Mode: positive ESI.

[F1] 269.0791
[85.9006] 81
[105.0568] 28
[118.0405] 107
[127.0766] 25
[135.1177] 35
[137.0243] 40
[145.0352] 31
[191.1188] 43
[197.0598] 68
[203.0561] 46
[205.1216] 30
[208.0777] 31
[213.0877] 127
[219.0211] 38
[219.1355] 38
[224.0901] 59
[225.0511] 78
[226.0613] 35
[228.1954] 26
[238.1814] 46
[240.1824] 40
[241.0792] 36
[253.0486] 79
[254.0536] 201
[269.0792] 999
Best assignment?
Tentatively Formononetin, COc1ccc(-c2coc3cc(O)ccc3c2=O)cc1 or a related isomer (C16H12O4, [M+H]+). Likely class: Isoflavonoids. RT = 5.1 min.
Peaks: 197.0598: C13H9O2+; 213.0877: C14H13O2+; 225.0511: C14H9O3+; 253.0486: C15H9O4+; 269.0792: C16H13O4+ (precursor)
Structure candidates for C16H12O4 [M+H]+, most likely first: 13% isoformononetin, COc1ccc2c(=O)c(-c3ccc(O)cc3)coc2c1; 10% Formononetin, COc1ccc(-c2coc3cc(O)ccc3c2=O)cc1; 4% 6-hydroxy-3-(4-methoxyphenyl)chromen-4-one, COc1ccc(-c2coc3ccc(O)cc3c2=O)cc1; 73% other

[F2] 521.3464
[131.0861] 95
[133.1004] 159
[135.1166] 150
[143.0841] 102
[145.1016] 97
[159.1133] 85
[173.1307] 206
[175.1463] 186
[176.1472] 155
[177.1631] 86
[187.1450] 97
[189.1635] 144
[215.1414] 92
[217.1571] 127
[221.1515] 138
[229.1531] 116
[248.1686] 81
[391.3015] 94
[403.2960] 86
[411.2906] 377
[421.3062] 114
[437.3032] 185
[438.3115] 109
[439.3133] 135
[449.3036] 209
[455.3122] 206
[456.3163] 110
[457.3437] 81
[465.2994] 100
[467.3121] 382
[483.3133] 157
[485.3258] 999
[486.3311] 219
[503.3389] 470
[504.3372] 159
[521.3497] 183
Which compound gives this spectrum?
Tentatively Platicodigenin, CC1(C)CCC2(C(=O)O)C(O)CC3(C)C(=CCC4C5(C)CC(O)C(O)C(CO)(CO)C5CCC43C)C2C1 (C30H48O7, [M+H]+). RT = 4.9 min.
Peaks: 131.0861: C10H11+; 133.1004: C10H13+; 135.1166: C10H15+; 143.0841: C11H11+; 145.1016: C11H13+; 173.1307: C13H17+; 175.1463: C13H19+; 177.1631: C13H21+; 189.1635: C14H21+; 215.1414: C15H19O+; 217.1571: C15H21O+; 221.1515: C14H21O2+; 391.3015: C21H43O6+; 403.2960: C29H39O+; 411.2906: C27H39O3+; 421.3062: C29H41O2+; 437.3032: C29H41O3+; 449.3036: C30H41O3+; 455.3122: C29H43O4+; 467.3121: C30H43O4+; 485.3258: C30H45O5+; 503.3389: C30H47O6+; 521.3497: C30H49O7+ (precursor)
Structure candidates for C30H48O7 [M+H]+, most likely first: 52% Platicodigenin, CC1(C)CCC2(C(=O)O)C(O)CC3(C)C(=CCC4C5(C)CC(O)C(O)C(CO)(CO)C5CCC43C)C2C1; 4% CC1CCC23CCC4(C)C5(C)CCC6C(C)(CC(O)C(O)C6(CO)CO)C5CC(O)C4(OC2=O)C3C1C; 3% CC1CCC2(C(=O)O)CCC3(C)C(=CCC4C3(C)CC(O)C3(O)C(C)(CO)C(O)C(O)CC43C)C2C1C; 41% other

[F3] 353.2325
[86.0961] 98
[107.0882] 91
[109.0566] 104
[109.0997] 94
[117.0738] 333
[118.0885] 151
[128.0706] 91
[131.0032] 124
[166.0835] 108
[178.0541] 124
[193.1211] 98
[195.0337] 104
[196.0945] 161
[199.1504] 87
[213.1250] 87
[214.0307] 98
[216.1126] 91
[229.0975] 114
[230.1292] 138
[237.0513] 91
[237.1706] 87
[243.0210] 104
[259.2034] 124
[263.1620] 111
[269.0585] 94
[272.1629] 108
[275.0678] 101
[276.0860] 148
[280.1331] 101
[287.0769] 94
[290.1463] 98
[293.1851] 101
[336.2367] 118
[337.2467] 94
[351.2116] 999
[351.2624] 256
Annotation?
Best ion formula, uncertain: C20H33O5+. A better scan would help confirm this. Much of the strong signal is not assigned to this ion. RT = 4.7 min

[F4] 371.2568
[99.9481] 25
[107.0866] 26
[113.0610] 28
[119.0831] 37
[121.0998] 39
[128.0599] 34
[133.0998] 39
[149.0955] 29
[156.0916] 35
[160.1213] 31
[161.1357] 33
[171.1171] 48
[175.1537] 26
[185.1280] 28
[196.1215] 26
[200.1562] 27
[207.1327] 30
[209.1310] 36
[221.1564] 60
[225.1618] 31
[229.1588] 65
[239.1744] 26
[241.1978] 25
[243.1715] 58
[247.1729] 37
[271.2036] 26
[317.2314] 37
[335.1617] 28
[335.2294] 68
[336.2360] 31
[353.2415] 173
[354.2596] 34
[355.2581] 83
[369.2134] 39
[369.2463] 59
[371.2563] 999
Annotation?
Best ion formula, uncertain: C24H35O3+. RT = 4.6 min

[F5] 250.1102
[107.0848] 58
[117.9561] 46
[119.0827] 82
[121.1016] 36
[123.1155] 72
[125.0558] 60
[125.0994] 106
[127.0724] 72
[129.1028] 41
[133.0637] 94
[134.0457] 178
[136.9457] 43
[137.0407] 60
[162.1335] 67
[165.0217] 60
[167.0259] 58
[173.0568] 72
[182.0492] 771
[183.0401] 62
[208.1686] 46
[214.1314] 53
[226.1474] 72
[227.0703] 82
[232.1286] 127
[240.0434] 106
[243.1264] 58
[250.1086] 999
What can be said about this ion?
Best ion formula, uncertain: C11H16N5S+. RT = 4.6 min.
Peaks: 107.0848: C8H11+; 134.0457: C5H4N5+; 137.0407: C8H9S+; 165.0217: C6H5N4S+; 182.0492: C6H8N5S+; 250.1086: C11H16N5S+ (precursor)

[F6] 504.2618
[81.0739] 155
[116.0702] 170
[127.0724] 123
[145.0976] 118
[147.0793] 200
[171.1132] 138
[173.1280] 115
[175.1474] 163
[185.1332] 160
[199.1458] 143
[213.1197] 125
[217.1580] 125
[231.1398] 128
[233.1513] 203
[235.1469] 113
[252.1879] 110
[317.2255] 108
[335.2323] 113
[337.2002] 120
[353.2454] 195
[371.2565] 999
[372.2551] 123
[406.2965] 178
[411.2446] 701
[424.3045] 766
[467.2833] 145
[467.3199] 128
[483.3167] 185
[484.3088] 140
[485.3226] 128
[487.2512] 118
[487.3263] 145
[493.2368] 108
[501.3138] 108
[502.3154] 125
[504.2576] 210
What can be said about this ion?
Best ion formula, uncertain: C24H42NO8S+. A better scan would help confirm this. RT = 4.8 min.
Peaks: 147.0793: C10H11O+; 175.1474: C13H19+; 199.1458: C15H19+; 217.1580: C15H21O+; 231.1398: C12H23O2S+; 233.1513: C15H21O2+; 235.1469: C18H19+; 317.2255: C21H33S+; 353.2454: C21H37O2S+; 371.2565: C21H39O3S+; 406.2965: C24H40NO4+; 424.3045: C24H42NO5+; 504.2576: C24H42NO8S+ (precursor)

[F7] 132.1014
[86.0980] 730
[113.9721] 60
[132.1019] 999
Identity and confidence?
Composition C6H14NO2+; not identified further. RT = 5.0 min

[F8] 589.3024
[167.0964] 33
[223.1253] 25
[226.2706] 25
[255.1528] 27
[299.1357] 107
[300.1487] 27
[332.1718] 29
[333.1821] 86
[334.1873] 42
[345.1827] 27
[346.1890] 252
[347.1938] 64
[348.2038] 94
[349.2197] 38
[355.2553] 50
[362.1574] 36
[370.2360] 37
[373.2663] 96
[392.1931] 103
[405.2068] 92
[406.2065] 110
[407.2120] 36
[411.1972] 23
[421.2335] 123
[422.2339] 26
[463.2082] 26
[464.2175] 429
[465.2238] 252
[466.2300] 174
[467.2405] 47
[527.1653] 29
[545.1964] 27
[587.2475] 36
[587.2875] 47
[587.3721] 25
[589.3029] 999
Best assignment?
C33H41N4O6+; most likely C33H40N4O6 as [M+H]+. No structure assigned. Likely class: Tetrapyrroles and derivatives. RT = 5.0 min.
Peaks: 255.1528: C9H23N2O6+; 300.1487: C20H18N3+; 332.1718: C21H22N3O+; 345.1827: C24H25O2+; 346.1890: C22H24N3O+; 348.2038: C22H26N3O+; 349.2197: C18H29N4O3+; 362.1574: C19H24NO6+; 370.2360: C23H32NO3+; 392.1931: C23H26N3O3+; 463.2082: C28H31O6+; 465.2238: C28H33O6+; 466.2300: C26H32N3O5+; 589.3029: C33H41N4O6+ (precursor)
Structure candidates for C33H40N4O6 [M+H]+, most likely first: 13% CC=C1C(=CC2=NC(=Cc3[nH]c(CC4NC(=O)C(CC)=C4C)c(C)c3CCC(=O)O)C(CCC(=O)O)=C2C)NC(=O)C1C (in silico); 87% other

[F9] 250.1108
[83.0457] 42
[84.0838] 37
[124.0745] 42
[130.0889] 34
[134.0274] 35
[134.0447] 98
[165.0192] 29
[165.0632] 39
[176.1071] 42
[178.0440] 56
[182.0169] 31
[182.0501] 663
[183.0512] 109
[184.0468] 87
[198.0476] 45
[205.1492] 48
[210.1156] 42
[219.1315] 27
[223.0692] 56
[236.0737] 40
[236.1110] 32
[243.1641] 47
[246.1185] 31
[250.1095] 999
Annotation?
Tentatively N-(3-methylbut-2-enyl)-2-methylsulfanyl-7H-purin-6-amine, CSc1nc(NCC=C(C)C)c2[nH]cnc2n1 (C11H15N5S, [M+H]+). A better scan would help confirm this. RT = 4.6 min.
Peaks: 134.0447: C5H4N5+; 178.0440: C8H8N3S+; 182.0501: C6H8N5S+; 250.1095: C11H16N5S+ (precursor)
Structure candidates for C11H15N5S [M+H]+, most likely first: 54% N-(3-methylbut-2-enyl)-2-methylsulfanyl-7H-purin-6-amine, CSc1nc(NCC=C(C)C)c2[nH]cnc2n1; 46% other

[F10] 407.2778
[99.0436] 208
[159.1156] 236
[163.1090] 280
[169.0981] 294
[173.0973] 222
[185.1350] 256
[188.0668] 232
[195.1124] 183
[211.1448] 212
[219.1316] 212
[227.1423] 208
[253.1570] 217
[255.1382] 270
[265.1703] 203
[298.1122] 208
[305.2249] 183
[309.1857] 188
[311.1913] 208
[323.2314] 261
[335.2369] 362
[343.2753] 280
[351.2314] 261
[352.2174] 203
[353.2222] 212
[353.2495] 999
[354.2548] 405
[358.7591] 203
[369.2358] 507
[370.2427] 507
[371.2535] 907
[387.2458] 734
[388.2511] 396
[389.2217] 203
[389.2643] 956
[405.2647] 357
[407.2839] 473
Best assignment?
Composition C24H39O5+; not identified further. RT = 5.0 min

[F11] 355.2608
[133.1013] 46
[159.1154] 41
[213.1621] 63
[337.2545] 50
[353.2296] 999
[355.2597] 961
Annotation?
Composition C24H35O2+; not identified further. A better scan would help confirm this. RT = 5.0 min

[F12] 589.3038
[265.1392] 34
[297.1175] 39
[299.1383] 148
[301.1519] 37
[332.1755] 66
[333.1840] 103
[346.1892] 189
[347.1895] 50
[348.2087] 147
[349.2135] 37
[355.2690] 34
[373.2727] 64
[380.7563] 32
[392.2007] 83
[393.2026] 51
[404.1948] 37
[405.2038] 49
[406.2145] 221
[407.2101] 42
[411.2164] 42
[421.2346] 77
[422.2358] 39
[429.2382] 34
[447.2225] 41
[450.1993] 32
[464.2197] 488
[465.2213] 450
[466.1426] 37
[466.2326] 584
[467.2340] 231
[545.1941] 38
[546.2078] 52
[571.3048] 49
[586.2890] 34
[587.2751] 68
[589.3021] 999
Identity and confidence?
C33H41N4O6+; most likely C33H40N4O6 as [M+H]+. No structure assigned. Likely class: Tetrapyrroles and derivatives. RT = 5.0 min.
Peaks: 297.1175: C12H17N4O5+; 332.1755: C21H22N3O+; 333.1840: C23H25O2+; 346.1892: C22H24N3O+; 347.1895: C14H27N4O6+; 348.2087: C15H30N3O6+; 404.1948: C24H26N3O3+; 406.2145: C29H28NO+; 407.2101: C28H27N2O+; 465.2213: C28H33O6+; 589.3021: C33H41N4O6+ (precursor)
Structure candidates for C33H40N4O6 [M+H]+, most likely first: 13% CC=C1C(=CC2=NC(=Cc3[nH]c(CC4NC(=O)C(CC)=C4C)c(C)c3CCC(=O)O)C(CCC(=O)O)=C2C)NC(=O)C1C (in silico); 87% other

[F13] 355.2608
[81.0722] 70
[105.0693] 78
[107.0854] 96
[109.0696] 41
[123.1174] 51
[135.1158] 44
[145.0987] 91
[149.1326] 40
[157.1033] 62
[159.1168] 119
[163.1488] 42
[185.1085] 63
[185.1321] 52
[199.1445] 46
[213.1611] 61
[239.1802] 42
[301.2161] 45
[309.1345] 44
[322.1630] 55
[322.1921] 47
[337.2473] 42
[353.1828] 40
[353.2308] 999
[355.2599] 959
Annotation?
Best ion formula, uncertain: C24H35O2+. RT = 5.1 min

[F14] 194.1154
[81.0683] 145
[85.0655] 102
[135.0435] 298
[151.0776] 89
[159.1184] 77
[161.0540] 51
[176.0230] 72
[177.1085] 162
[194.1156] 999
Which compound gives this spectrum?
Composition C11H16NO2+; not identified further. A better scan would help confirm this. RT = 4.7 min.
Peaks: 81.0683: C6H9+; 85.0655: C5H9O+; 135.0435: C8H7O2+; 194.1156: C11H16NO2+ (precursor)

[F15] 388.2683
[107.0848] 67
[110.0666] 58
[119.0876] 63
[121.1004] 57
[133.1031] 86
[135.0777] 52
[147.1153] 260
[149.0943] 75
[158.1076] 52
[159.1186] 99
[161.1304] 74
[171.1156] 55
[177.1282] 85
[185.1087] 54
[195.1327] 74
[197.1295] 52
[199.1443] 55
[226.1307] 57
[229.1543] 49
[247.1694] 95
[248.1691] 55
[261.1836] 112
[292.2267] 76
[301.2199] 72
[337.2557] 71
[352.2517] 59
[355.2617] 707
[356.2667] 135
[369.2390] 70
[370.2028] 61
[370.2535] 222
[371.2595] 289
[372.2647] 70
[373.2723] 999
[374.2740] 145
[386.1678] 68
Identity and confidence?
Best ion formula, uncertain: C20H38NO6+. A better scan would help confirm this. Much of the strong signal is not assigned to this ion. RT = 5.1 min

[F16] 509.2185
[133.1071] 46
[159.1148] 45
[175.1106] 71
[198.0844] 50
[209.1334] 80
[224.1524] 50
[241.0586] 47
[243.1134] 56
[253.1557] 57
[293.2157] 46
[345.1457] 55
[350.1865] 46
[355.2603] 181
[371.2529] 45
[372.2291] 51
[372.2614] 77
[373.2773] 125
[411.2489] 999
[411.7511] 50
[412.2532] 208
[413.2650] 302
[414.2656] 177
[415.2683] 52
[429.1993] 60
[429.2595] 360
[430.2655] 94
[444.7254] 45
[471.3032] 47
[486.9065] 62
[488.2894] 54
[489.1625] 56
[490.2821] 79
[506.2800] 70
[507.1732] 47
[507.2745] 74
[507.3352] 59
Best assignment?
Best ion formula, uncertain: C24H38NaO8S+. RT = 4.8 min.
Peaks: 175.1106: C12H15O+; 293.2157: C15H33O3S+; 355.2603: C22H36NaO2+; 371.2529: C22H36NaO3+; 411.2489: C24H36NaO4+; 413.2650: C24H38NaO4+; 429.2595: C24H38NaO5+

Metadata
Organism: Mus musculus
Acquired on: maXis
Study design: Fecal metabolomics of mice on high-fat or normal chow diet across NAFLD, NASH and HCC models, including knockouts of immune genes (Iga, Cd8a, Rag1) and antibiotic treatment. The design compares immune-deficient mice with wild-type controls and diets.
Run details: method: reverse phase C18, ESI positive, maXis Impact HD; material: feces; treatment: normal chow diet; extract: ethanol-water (9:1); strain: C57Bl/6; antibiotics: none; health: no IgA; time: 2 months; genotype: Iga knockout
Title: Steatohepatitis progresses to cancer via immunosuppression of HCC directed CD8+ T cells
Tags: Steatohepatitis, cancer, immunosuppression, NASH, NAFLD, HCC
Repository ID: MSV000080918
